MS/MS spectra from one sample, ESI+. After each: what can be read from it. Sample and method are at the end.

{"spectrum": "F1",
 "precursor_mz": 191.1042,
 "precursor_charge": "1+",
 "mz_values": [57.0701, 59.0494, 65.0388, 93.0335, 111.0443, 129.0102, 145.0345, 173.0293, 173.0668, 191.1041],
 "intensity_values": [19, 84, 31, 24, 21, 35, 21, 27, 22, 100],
 "annotation": ["C4H9+", "C3H7O+", "C5H5+", "C6H5O+", "C6H7O2+", "", "", "", "", "C10H16NaO2+ precursor"]}
Tentative composition C10H16NaO2+. Estimated probability 0.89. Retention time: 5.8 min.

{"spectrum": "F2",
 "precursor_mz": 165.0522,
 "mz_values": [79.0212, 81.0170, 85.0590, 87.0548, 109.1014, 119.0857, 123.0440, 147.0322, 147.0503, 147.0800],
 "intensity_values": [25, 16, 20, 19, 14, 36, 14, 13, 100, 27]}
Low-mass fragments fit 123.0440 C7H7O2+. Retention time: 5.8 min.

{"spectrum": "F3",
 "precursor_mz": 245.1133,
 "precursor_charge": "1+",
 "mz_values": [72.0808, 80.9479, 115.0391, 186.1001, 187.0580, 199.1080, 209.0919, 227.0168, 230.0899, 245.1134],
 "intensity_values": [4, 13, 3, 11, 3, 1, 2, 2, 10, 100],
 "annotation": ["C4H10N+", "", "C5H7O3+", "", "", "C9H15N2O3+", "C10H13N2O3+", "", "C9H14N2O5+•", "C10H17N2O5+ precursor"]}
The ion is C10H17N2O5+. Class: Carboxylic acids and derivatives. Estimated probability 0.99. Retention time: 5.8 min.

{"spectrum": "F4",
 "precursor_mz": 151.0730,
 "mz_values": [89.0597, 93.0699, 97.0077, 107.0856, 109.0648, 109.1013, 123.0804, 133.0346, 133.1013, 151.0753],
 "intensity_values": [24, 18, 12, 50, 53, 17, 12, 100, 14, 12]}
Likely formula C9H10O2 ([M+H]+, ion C9H11O2+). Retention time: 5.9 min.

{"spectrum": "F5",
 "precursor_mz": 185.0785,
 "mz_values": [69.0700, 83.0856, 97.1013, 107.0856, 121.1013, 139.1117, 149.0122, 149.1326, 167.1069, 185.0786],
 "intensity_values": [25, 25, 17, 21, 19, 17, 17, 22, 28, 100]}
Tentative composition C7H14NaO4+. Retention time: 5.9 min.

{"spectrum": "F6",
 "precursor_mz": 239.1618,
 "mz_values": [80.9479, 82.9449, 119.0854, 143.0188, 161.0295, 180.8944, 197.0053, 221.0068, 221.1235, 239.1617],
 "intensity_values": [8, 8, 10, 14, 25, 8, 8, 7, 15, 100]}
Tentative composition C12H24NaO3+. Another ion of the same compound would help confirm this. Retention time: 5.9 min.

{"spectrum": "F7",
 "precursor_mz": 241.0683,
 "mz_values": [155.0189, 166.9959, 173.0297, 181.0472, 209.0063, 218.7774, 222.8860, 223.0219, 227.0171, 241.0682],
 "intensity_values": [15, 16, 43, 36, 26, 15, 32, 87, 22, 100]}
The ion is C9H14NaO6+. Retention time: 5.9 min.

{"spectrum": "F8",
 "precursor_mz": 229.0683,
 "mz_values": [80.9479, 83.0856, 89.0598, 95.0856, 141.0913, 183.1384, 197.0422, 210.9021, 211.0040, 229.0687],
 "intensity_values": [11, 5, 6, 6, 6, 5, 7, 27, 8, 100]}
Likely formula C8H14O6 ([M+Na]+, ion C8H14NaO6+). Retention time: 5.9 min.

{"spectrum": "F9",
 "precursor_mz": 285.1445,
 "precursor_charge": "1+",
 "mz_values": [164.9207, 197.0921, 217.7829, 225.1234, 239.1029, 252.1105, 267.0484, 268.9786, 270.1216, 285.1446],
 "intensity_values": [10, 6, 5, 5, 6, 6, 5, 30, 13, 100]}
Tentative composition C13H21N2O5+. Retention time: 5.9 min.

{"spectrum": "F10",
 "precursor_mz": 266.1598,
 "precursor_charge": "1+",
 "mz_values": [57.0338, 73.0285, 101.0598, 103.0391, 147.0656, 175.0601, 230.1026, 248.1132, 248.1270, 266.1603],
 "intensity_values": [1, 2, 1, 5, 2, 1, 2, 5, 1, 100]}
Low-mass fragments fit 147.0656 C6H11O4+, 103.0391 C4H7O3+, 101.0598 C5H9O2+, 73.0285 C3H5O2+, 57.0338 C3H5O+. Retention time: 5.9 min.

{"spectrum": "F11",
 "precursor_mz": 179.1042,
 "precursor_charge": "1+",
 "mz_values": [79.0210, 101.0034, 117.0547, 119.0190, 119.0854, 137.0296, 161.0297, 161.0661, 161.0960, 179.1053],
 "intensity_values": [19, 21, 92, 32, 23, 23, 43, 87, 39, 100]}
Likely formula C11H14O2 ([M+H]+, ion C11H15O2+). Retention time: 5.9 min.

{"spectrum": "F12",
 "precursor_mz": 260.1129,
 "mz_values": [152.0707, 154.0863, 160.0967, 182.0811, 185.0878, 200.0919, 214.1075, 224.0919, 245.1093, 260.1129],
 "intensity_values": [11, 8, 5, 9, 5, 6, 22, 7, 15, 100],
 "annotation": ["C8H10NO2+", "C8H12NO2+", "C7H14NO3+", "C9H12NO3+", "", "C9H14NO4+", "C10H16NO4+", "C11H14NO4+", "", "C11H18NO6+ precursor"]}
Likely formula C11H17NO6 ([M+H]+, ion C11H18NO6+). Estimated probability 0.90. Retention time: 5.9 min.

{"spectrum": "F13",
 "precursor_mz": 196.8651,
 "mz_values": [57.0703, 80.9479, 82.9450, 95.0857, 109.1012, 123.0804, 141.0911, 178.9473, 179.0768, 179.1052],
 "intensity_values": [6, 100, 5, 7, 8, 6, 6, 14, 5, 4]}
No annotation. Retention time: 5.9 min.

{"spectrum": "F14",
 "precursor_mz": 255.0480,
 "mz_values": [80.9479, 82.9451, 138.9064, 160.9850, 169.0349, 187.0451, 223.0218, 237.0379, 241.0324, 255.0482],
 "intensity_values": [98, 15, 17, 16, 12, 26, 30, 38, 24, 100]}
Precursor loses H2O to 237.0379, CH4O to 223.0218. Retention time: 5.9 min.

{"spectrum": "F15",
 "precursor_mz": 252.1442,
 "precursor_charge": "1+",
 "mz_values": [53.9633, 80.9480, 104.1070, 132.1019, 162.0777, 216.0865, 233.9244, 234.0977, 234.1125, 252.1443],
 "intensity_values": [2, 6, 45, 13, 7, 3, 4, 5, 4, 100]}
Low-mass fragments fit 162.0777 C7H8N5+, 132.1019 C6H14NO2+, 104.1070 C5H14NO+. Often a marker: 104.1070 (choline); isomers are possible. Tentative formulas, best first: C10H22NO6+ 0.31. Retention time: 5.9 min.

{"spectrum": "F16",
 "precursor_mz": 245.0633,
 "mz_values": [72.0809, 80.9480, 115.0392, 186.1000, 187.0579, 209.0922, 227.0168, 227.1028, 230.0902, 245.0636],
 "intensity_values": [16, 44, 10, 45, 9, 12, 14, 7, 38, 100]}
Low-mass fragments fit 115.0392 C5H7O3+. Retention time: 5.9 min.

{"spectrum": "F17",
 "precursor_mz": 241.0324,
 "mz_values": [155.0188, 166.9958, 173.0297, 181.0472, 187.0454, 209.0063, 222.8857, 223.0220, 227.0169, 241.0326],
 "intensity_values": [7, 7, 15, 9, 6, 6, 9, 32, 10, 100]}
Precursor loses H2O to 223.0220, CH4O to 209.0063. Retention time: 6.0 min.

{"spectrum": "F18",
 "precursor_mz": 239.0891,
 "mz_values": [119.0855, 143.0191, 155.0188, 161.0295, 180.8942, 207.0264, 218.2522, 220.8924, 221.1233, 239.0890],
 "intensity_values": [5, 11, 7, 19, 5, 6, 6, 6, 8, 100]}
Tentative composition C10H16NaO5+. Another ion of the same compound would help confirm this. Retention time: 6.0 min.

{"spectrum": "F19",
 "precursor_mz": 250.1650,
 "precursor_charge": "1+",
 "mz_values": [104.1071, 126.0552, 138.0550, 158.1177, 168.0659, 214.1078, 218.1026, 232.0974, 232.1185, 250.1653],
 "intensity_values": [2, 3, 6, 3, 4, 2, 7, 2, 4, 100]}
Precursor loses C6H10O4 to 104.1071. Low-mass fragments fit 158.1177 C8H16NO2+, 104.1071 C5H14NO+. Often a marker: 104.1071 (choline); isomers are possible. Retention time: 6.0 min.

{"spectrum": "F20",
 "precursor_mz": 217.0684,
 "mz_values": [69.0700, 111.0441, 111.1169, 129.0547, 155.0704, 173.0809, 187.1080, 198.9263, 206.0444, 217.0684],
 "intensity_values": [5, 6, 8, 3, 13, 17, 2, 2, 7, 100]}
Tentative composition C7H14NaO6+. The call may need more than this one scan. Retention time: 6.0 min.

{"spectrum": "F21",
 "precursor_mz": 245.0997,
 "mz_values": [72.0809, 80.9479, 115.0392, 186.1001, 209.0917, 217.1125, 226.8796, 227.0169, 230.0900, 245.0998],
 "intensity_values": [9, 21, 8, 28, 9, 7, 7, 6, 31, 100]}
Low-mass fragments fit 72.0809 C4H10N+. Retention time: 6.0 min.

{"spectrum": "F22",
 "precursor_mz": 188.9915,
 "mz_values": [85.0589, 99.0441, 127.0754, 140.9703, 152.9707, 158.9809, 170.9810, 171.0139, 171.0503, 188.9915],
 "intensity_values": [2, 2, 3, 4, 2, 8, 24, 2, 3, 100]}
Precursor loses H2O to 170.9810, CH2O to 158.9809. Retention time: 6.0 min.

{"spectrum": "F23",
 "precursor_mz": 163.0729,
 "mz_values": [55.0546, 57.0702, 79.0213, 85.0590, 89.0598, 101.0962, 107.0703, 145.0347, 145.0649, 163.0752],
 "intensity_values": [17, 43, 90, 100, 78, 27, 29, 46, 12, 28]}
Likely formula C10H10O2 ([M+H]+, ion C10H11O2+). Retention time: 6.0 min.

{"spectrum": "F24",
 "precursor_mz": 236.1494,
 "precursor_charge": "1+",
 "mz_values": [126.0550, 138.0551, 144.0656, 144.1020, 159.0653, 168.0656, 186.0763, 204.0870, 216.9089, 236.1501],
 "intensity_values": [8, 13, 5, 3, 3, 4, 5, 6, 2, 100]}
Low-mass fragments fit 144.1020 C7H14NO2+. Retention time: 6.0 min.

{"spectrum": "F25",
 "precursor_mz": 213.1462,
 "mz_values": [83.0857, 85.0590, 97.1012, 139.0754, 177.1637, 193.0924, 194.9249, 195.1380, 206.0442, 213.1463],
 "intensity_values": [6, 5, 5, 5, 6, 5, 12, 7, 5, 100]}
The ion is C10H22NaO3+. Another ion of the same compound would help confirm this. Retention time: 6.0 min.

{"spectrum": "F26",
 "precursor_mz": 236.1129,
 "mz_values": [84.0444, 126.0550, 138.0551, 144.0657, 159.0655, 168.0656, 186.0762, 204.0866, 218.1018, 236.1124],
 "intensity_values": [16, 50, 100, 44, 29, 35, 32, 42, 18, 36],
 "annotation": ["C4H6NO+", "C6H8NO2+", "C7H8NO2+", "C6H10NO3+", "C7H11O4+", "C8H10NO3+", "C8H12NO4+", "C8H14NO5+", "C9H16NO5+", "C9H18NO6+ precursor"]}
[M+H]+ of C9H17NO6; a weak lead is Methyl 2-acetamido-2-deoxy-glucopyranoside, COC1OC(CO)C(O)C(O)C1NC(C)=O or something close to it. Class: Organooxygen compounds. Estimated probability 0.60. Retention time: 6.0 min.
Possible structures for C9H17NO6 [M+H]+ (probability): COC1C(O)C(CO)OC(O)C1NC(C)=O (0.13) | Methyl 2-acetamido-2-deoxy-glucopyranoside, COC1OC(CO)C(O)C(O)C1NC(C)=O (0.10) | other (0.77)

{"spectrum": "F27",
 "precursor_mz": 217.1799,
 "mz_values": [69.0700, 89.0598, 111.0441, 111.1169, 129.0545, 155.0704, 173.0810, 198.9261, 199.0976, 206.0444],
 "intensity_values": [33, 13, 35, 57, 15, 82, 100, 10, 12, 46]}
Likely formula C12H24O3 ([M+H]+, ion C12H25O3+). Retention time: 6.0 min.

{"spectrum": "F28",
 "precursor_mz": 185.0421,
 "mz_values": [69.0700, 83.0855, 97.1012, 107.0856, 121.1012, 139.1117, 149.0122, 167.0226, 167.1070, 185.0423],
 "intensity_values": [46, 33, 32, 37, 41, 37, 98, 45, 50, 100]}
The ion is C6H10NaO5+. Retention time: 6.0 min.

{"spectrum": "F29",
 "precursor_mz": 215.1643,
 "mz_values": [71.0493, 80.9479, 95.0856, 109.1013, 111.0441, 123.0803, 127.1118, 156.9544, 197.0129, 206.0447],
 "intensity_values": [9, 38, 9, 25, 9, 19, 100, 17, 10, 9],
 "annotation": ["C4H7O+", "", "C7H11+", "C8H13+", "C6H7O2+", "", "C8H15O+", "", "", ""]}
Tentative composition C12H23O3+. Estimated probability 0.59. Retention time: 6.0 min.

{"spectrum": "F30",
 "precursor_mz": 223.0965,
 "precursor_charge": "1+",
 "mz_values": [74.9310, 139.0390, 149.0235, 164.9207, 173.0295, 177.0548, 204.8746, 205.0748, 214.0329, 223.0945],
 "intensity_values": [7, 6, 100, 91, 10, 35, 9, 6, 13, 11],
 "annotation": ["", "C7H7O3+", "C8H5O3+", "", "", "C10H9O3+", "", "", "", "C12H15O4+ precursor"]}
[M+H]+ of C12H14O4, probably Diethyl phthalate, CCOC(=O)c1ccccc1C(=O)OCC. Estimated probability 0.77. Retention time: 6.0 min.
Possible structures for C12H14O4 [M+H]+ (probability): Diethyl phthalate, CCOC(=O)c1ccccc1C(=O)OCC (0.77) | other (0.23)

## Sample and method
Source given for the study: environmental samples
This injection: extract: PPL solid-phase extraction; material: algae extract 5% in marine DOM; method: laboratory 24
Dataset: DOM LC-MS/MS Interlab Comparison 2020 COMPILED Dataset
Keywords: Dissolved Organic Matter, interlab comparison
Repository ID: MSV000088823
